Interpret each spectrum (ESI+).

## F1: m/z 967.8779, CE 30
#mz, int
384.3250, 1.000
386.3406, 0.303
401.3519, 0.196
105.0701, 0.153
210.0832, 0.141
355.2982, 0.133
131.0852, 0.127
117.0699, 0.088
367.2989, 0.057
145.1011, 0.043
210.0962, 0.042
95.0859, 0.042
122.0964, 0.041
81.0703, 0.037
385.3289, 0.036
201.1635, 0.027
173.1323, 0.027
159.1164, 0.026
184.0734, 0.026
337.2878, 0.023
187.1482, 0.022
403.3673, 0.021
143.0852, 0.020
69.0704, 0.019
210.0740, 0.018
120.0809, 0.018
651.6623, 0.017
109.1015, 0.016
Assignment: Fragments with one fitting formula: 131.0852 C10H11+, 117.0699 C9H9+, 105.0701 C8H9+. It comes off at 18.7 min.

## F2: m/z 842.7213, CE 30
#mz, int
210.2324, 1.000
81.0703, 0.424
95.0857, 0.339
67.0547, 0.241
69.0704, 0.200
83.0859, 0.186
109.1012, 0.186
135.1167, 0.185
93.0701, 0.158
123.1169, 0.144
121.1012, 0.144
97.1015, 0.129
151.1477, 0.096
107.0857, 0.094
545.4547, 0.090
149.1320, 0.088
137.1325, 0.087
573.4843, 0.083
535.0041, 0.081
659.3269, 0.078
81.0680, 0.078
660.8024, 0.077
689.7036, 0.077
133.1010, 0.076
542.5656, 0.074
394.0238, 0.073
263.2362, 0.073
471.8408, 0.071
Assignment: Ion formula probably C53H96NO6+. It comes off at 18.7 min.
Fragment ions: m/z 67.0547 C5H7+; m/z 69.0704 C5H9+; m/z 81.0703 C6H9+; m/z 83.0859 C6H11+; m/z 93.0701 C7H9+; m/z 95.0857 C7H11+; m/z 97.1015 C7H13+; m/z 107.0857 C8H11+; m/z 109.1012 C8H13+; m/z 121.1012 C9H13+; m/z 123.1169 C9H15+; m/z 133.1010 C10H13+; m/z 135.1167 C10H15+; m/z 137.1325 C10H17+; m/z 149.1320 C11H17+; m/z 151.1477 C11H19+; m/z 542.5656 C38H72N+

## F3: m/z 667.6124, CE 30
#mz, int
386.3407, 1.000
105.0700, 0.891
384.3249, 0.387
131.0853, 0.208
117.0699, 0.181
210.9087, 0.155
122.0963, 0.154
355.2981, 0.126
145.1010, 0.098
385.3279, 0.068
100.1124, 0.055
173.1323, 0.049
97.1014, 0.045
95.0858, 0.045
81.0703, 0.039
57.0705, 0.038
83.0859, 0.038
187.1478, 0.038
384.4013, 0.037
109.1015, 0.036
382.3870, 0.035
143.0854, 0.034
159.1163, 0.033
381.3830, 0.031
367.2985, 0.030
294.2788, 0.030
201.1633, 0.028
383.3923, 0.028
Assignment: Fragments with one fitting formula: 145.1010 C11H13+, 131.0853 C10H11+, 122.0963 C8H12N+, 117.0699 C9H9+, 105.0700 C8H9+, 100.1124 C6H14N+. It comes off at 18.7 min.

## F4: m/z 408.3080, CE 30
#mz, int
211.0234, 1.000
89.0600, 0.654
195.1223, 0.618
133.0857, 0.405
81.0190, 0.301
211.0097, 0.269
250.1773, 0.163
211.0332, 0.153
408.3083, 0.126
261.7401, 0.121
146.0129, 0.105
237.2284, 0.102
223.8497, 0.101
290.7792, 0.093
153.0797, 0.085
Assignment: Fragments with one fitting formula: 133.0857 C6H13O3+, 89.0600 C4H9O2+. Often a marker: 133.0857 (polyethylene glycol unit), 89.0600 (polyethylene glycol unit); isomers are possible. It comes off at 18.7 min.

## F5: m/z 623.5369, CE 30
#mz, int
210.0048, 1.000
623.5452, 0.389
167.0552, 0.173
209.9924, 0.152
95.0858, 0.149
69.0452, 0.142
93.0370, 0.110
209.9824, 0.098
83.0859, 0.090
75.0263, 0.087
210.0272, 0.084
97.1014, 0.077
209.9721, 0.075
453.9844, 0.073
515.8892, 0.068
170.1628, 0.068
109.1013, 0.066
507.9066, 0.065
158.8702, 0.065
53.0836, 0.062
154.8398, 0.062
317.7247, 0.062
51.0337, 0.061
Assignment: Fragments with one fitting formula: 109.1013 C8H13+, 97.1014 C7H13+, 95.0858 C7H11+, 83.0859 C6H11+, 69.0452 C3H5N2+. It comes off at 18.7 min.

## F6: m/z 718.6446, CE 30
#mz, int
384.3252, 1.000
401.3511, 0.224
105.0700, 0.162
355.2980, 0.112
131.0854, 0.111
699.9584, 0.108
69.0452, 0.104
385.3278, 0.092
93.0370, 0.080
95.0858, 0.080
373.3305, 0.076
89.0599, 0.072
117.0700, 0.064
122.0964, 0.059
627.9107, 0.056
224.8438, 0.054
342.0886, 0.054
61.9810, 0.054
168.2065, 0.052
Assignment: Fragments with one fitting formula: 131.0854 C10H11+, 122.0964 C8H12N+, 117.0700 C9H9+, 105.0700 C8H9+, 95.0858 C7H11+, 89.0599 C4H9O2+, 69.0452 C3H5N2+. It comes off at 18.7 min.

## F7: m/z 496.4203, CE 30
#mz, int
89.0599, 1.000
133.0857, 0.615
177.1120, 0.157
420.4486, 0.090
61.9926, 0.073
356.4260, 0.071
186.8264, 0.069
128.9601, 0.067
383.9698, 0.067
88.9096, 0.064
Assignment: [M+NH4]+ of C26H54O7; a weak lead is 3,6,9,12,15,18-Hexaoxadotriacontan-1-ol, CCCCCCCCCCCCCCOCCOCCOCCOCCOCCOCCO or something close to it. Likely class: Organooxygen compounds. It comes off at 18.7 min.
Chance of each structure for C26H54O7 [M+NH4]+: 3,6,9,12,15,18-Hexaoxadotriacontan-1-ol, CCCCCCCCCCCCCCOCCOCCOCCOCCOCCOCCO (28%); not listed (72%)

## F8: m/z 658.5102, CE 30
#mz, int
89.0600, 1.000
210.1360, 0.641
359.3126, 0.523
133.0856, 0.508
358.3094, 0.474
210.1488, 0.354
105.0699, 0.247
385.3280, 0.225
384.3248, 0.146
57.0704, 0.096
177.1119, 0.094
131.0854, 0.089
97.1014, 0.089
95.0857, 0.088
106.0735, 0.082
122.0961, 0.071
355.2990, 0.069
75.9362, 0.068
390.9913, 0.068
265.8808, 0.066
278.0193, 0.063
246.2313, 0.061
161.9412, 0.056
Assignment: Ion formula probably C33H72NO11+. This scan alone may not settle the call. The spectrum may be mixed. It comes off at 18.7 min.
Fragment ions: m/z 57.0704 C4H9+; m/z 89.0600 C4H9O2+; m/z 95.0857 C7H11+; m/z 97.1014 C7H13+; m/z 105.0699 C8H9+; m/z 131.0854 C10H11+; m/z 133.0856 C6H13O3+; m/z 177.1119 C8H17O4+; m/z 210.1488 C12H20NO2+; m/z 355.2990 C25H39O+

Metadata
Mass spectrometer: Thermo Q Exactive HF-X Orbitrap
Run type: pooled QC
Method: reversed phase C30, polarity switching
Sample metadata: sample source: Plasma VLDL Fraction; chromatography: Reversed phase; Thermo Accucore C30 (150 x 2.1 mm, 2.6 µm); material: Blood (plasma); sec fraction: QC Pool
Data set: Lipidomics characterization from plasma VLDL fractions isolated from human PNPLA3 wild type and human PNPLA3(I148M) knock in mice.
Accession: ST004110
